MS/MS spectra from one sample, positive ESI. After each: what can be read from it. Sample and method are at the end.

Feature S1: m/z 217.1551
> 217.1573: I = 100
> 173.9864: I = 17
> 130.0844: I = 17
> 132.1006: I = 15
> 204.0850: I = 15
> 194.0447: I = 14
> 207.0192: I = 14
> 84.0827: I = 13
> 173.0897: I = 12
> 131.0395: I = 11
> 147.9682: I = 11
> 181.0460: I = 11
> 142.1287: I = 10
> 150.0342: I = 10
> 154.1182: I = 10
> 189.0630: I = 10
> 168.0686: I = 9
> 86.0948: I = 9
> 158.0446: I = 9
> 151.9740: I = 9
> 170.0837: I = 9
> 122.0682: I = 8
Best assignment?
The ion is C10H21N2O3+. This scan alone may not settle the call. tR 48 s.

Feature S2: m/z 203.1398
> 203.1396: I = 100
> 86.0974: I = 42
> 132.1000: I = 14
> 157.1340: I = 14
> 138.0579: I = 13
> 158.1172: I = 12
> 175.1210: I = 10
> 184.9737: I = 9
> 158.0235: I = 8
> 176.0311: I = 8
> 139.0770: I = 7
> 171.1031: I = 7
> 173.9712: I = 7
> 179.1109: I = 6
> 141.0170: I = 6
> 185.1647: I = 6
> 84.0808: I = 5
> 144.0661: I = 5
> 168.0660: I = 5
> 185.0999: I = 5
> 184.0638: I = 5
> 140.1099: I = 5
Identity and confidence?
Main product ions: 157.1340 C8H17N2O+, 86.0974 C5H12N+. C9H19N2O3+; most likely C9H18N2O3 as [M+H]+. No structure assigned. tR 49 s.

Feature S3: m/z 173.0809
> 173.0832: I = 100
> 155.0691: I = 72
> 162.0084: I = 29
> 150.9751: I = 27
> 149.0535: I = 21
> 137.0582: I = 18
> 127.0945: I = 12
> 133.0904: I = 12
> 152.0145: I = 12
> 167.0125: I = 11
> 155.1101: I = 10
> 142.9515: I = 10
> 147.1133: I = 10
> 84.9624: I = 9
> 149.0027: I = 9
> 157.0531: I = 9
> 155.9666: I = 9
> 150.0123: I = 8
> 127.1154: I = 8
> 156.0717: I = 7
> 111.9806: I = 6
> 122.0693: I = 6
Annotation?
Best ion formula, uncertain: C8H13O4+. Another ion of the same compound would help confirm this. tR 49 s.

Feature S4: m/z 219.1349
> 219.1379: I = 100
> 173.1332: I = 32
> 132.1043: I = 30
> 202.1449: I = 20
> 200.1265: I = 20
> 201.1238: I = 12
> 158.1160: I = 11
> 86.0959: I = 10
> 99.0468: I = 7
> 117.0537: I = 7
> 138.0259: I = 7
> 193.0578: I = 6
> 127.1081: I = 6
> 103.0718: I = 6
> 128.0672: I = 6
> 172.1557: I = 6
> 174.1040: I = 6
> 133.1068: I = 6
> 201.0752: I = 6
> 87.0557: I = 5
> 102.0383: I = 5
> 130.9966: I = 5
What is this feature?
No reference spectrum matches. No formula scored well. Precursor loses H2O to 201.1238. Fragments with one fitting formula: 117.0537 C5H9O3+, 87.0557 C3H7N2O+, 86.0959 C5H12N+. tR 53 s.

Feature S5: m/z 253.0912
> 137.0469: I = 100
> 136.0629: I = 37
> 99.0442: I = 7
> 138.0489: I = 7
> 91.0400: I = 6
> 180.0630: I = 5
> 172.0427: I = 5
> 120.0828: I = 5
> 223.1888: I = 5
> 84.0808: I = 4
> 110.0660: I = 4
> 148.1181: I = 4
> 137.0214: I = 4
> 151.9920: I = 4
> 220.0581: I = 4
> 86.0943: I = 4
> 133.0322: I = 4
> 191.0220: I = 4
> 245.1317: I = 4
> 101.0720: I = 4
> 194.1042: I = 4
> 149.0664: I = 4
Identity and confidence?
C10H13N4O4+; most likely C10H12N4O4 as [M+H]+. No structure assigned. This scan alone may not settle the call. tR 53 s.
Possible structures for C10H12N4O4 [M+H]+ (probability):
- 6% Deoxyinosine, O=c1[nH]cnc2c1ncn2C1CC(O)C(CO)O1
- 4% O=c1[nH]cnc2c1ncn2C1OC(CO)CC1O
- 90% other

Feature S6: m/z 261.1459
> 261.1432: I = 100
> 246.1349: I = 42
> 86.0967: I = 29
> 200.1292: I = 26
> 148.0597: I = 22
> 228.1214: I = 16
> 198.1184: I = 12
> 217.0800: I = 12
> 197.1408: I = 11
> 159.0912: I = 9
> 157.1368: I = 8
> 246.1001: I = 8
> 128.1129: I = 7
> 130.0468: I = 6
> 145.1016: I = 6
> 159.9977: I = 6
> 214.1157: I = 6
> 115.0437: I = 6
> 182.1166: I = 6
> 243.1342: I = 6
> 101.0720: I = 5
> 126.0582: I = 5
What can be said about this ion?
The ion is C11H21N2O5+. This scan alone may not settle the call. tR 55 s.

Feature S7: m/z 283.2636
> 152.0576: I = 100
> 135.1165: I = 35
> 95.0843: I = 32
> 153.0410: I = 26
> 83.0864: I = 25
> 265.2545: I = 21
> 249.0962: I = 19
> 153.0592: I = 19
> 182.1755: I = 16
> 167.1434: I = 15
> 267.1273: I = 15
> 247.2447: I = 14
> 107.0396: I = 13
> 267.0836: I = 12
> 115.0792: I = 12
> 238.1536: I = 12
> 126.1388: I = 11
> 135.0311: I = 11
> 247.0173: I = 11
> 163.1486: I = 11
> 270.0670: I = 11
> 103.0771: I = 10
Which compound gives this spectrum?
Fragment formulas: 265.2545 C18H33O+, 135.1165 C10H15+, 95.0843 C7H11+, 83.0864 C6H11+. Best ion formula, uncertain: C18H35O2+. Much of the strong signal is not assigned to this ion. tR 55 s.

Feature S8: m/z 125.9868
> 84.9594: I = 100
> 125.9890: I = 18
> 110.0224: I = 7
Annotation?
Best ion formula, uncertain: C3H6Cl2N+. This scan alone may not settle the call. tR 56 s.

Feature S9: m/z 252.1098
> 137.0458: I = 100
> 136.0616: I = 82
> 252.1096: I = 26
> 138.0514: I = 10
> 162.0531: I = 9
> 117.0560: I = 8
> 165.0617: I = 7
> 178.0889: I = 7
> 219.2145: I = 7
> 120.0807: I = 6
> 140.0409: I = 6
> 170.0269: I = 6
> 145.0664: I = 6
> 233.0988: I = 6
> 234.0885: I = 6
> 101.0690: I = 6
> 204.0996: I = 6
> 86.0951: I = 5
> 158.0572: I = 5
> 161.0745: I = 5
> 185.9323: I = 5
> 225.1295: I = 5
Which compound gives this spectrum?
Best ion formula, uncertain: C10H14N5O3+. tR 56 s.
Possible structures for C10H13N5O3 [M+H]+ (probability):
- 11% cordycepin, Nc1ncnc2c1ncn2C1OC(CO)CC1O
- 7% Oxetanocin A, Nc1ncnc2c1ncn2C1OC(CO)C1CO
- 5% 5'-deoxyadenosine, CC1OC(n2cnc3c(N)ncnc32)C(O)C1O
- 4% Nc1ncnc2c1ncn2C1OCC(CO)C1O
- 73% other

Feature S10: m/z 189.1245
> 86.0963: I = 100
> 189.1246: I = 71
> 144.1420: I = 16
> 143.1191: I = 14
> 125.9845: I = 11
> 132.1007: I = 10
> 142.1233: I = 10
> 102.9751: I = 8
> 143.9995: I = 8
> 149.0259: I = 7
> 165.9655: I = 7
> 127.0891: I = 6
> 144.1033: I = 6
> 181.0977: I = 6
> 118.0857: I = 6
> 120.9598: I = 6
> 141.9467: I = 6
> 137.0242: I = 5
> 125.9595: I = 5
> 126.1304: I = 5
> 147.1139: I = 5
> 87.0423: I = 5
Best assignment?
Fragment formulas: 143.1191 C7H15N2O+, 86.0963 C5H12N+. C8H17N2O3+; most likely C8H16N2O3 as [M+H]+. No structure assigned. tR 58 s.

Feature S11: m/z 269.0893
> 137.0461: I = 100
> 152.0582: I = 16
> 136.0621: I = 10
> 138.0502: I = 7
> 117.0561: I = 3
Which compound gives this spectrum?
[M+H]+ of C10H12N4O5, probably Inosine, O=c1nc[nH]c2c1ncn2C1OC(CO)C(O)C1O. tR 64 s.
Possible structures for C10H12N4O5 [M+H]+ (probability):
- 89% Inosine, O=c1nc[nH]c2c1ncn2C1OC(CO)C(O)C1O
- 11% other

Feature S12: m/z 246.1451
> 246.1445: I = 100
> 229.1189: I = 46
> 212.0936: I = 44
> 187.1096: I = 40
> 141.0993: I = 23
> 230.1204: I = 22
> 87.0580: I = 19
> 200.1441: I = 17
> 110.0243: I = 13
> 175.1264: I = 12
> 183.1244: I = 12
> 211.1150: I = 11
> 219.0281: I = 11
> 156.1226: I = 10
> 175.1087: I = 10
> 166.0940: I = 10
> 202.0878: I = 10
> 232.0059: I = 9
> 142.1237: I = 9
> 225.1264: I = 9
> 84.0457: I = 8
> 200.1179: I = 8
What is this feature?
Fragment formulas: 229.1189 C10H17N2O4+, 187.1096 C8H15N2O3+. C10H20N3O4+; most likely C10H19N3O4 as [M+H]+. No structure assigned. tR 74 s.

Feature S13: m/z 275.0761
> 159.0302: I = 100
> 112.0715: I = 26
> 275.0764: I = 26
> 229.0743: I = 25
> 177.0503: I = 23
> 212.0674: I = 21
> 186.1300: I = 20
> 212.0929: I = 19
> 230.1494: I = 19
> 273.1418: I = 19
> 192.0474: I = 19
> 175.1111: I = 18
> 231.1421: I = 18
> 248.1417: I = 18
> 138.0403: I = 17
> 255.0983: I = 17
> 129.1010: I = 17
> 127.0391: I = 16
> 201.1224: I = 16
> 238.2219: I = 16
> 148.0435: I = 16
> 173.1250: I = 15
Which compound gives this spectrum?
The ion is C10H12N4NaO4+. Another ion of the same compound would help confirm this. tR 74 s.

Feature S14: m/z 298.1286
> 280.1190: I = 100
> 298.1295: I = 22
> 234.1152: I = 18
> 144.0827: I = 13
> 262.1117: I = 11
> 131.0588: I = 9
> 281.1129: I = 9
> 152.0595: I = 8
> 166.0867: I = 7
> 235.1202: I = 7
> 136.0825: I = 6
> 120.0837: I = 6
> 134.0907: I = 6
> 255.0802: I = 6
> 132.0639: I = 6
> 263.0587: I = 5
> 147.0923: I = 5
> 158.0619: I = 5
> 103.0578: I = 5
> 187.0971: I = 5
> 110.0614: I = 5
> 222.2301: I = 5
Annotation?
Best ion formula, uncertain: C14H20NO6+. tR 83 s.

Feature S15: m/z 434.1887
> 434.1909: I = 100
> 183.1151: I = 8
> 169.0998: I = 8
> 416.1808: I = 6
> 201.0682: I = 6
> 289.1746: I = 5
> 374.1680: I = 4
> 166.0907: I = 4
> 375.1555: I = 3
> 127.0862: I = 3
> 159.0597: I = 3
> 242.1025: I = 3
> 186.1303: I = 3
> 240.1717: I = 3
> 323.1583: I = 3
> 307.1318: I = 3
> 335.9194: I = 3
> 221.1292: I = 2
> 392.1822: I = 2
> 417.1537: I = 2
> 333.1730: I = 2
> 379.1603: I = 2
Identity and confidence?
Best ion formula, uncertain: C17H32N5O4S2+. This scan alone may not settle the call. tR 87 s.

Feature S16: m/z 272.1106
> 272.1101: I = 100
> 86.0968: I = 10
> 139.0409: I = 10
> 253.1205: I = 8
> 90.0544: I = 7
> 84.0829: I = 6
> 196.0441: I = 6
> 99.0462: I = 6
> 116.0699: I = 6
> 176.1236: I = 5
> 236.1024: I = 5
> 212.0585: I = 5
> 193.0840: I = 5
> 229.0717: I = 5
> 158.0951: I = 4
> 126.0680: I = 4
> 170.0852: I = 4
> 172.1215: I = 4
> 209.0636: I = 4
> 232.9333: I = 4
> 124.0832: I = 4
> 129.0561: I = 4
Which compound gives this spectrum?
Best ion formula, uncertain: C10H19NNaO6+. Another ion of the same compound would help confirm this. tR 87 s.

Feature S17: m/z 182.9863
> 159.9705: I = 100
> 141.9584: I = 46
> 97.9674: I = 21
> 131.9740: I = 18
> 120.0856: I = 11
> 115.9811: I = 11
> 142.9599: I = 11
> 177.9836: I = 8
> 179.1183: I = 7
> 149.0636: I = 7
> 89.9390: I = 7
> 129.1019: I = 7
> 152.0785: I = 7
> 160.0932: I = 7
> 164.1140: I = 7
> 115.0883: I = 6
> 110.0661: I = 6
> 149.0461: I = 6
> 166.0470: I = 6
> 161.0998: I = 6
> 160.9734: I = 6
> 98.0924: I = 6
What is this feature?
Reads as inorganic or metal-containing ion. tR 87 s.

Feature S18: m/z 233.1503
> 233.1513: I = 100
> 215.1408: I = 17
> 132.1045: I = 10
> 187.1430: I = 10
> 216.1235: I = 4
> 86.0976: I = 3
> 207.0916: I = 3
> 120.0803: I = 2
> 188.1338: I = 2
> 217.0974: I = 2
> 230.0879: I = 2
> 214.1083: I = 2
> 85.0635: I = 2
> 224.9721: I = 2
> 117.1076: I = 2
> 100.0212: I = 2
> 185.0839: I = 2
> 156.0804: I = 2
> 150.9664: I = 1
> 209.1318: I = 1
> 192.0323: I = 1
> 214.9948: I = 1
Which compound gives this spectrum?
Fragment formulas: 215.1408 C10H19N2O3+, 187.1430 C9H19N2O2+. C10H21N2O4+; most likely C10H20N2O4 as [M+H]+. No structure assigned. tR 88 s.

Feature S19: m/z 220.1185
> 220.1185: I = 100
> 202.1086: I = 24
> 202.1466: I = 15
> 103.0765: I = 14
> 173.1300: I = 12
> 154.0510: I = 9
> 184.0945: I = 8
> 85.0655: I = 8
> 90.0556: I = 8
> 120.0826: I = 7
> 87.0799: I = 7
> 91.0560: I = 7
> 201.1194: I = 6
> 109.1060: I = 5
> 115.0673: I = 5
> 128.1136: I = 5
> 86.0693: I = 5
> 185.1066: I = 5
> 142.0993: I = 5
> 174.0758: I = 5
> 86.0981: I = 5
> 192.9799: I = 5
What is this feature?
Main product ions: 202.1086 C9H16NO4+, 154.0510 C7H8NO3+, 103.0765 C5H11O2+. Best ion formula, uncertain: C9H18NO5+. tR 88 s.

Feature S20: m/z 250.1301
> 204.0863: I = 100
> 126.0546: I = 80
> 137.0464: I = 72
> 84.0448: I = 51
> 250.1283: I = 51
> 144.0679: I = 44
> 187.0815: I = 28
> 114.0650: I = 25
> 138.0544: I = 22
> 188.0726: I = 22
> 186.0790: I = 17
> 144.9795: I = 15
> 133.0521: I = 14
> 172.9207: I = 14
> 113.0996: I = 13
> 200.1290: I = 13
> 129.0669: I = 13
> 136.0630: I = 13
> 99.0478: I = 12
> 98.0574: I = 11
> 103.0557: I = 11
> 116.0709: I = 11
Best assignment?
C10H20NO6+; most likely C10H19NO6 as [M+H]+. No structure assigned. This scan alone may not settle the call. tR 90 s.
Possible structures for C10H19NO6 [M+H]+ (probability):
- 28% CCOC1OC(CO)C(O)C(O)C1NC(C)=O
- 5% COC1OC(CO)C(O)C(OC)C1NC(C)=O
- 67% other

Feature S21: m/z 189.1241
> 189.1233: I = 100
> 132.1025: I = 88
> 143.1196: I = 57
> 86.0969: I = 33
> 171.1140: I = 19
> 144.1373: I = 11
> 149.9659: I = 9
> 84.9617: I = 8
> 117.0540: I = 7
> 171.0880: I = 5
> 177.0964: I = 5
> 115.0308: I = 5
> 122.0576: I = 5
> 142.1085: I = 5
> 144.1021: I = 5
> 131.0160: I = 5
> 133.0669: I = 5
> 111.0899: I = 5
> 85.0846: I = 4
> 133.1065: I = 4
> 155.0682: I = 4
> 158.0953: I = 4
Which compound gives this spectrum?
Fragment formulas: 171.1140 C8H15N2O2+, 143.1196 C7H15N2O+, 132.1025 C6H14NO2+, 86.0969 C5H12N+. [M+H]+ of C8H16N2O3; probably Gly-Leu, CC(C)CC(NC(=O)CN)C(=O)O or a near isomer. tR 91 s.
Possible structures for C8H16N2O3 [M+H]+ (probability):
- 77% Gly-Leu, CC(C)CC(NC(=O)CN)C(=O)O
- 4% Gly-Ile, CCC(C)C(NC(=O)CN)C(=O)O
- 19% other

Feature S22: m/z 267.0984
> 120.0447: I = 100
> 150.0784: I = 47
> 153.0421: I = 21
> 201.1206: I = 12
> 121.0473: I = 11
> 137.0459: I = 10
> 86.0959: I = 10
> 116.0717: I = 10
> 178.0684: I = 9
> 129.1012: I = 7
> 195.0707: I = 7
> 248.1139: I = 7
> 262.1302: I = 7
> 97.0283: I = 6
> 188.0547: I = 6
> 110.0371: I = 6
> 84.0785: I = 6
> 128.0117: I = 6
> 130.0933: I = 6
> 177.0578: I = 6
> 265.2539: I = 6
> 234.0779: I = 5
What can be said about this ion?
Assigned ions: 137.0459 C4H9O5+, 120.0447 C7H6NO+. Best ion formula, uncertain: C12H15N2O5+. tR 93 s.
Possible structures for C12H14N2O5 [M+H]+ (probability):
- 31% Aminobenzoyl-glutamate, Nc1ccc(C(=O)NC(CCC(=O)O)C(=O)O)cc1
- 69% other

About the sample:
Sample origin: Mus musculus
Mass spectrometer: maXis
Preparation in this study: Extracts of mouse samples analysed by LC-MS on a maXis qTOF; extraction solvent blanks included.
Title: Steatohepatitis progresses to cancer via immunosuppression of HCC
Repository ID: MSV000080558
